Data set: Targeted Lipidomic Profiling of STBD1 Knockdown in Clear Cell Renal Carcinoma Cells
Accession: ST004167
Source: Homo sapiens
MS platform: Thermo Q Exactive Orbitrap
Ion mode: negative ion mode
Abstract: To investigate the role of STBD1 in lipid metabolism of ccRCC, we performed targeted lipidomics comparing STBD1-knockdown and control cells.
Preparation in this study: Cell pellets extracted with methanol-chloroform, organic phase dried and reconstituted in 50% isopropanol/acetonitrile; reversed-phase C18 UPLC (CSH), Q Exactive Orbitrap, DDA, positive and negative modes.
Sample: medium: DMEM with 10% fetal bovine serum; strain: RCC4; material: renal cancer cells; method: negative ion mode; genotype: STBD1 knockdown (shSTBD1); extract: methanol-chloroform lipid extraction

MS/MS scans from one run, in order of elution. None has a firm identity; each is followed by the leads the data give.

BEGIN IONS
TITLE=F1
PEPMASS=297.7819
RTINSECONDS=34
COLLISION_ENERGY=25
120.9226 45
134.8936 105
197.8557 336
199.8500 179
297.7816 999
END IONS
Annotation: Likely inorganic or metal-containing ion.

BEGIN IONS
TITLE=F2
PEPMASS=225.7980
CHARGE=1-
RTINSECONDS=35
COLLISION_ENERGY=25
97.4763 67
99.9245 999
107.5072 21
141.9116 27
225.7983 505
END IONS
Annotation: Likely inorganic or metal-containing ion.

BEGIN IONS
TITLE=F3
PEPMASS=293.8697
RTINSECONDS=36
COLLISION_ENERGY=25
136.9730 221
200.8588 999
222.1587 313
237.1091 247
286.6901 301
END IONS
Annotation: Likely inorganic or metal-containing ion.

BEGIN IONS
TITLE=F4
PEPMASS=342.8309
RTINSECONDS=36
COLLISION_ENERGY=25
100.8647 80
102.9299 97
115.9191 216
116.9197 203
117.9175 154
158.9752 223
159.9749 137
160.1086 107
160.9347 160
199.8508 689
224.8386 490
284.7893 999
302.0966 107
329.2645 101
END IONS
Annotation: Likely inorganic or metal-containing ion.

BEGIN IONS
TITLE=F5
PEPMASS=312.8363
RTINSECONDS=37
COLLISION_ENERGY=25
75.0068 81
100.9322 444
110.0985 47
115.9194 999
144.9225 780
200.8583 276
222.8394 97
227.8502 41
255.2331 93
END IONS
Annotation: Likely inorganic or metal-containing ion.

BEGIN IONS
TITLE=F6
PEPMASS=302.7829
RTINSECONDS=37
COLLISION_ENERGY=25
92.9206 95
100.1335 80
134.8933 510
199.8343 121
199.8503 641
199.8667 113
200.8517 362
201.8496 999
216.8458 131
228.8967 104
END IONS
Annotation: Likely inorganic or metal-containing ion.

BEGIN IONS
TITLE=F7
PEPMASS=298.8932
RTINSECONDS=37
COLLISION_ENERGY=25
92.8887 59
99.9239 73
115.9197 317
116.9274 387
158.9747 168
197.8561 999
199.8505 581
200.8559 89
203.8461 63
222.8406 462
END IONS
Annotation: Likely inorganic or metal-containing ion. The spectrum may be mixed.

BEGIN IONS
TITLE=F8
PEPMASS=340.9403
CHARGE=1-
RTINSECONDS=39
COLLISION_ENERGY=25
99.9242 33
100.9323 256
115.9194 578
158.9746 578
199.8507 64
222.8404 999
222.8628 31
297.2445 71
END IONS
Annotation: Likely inorganic or metal-containing ion.
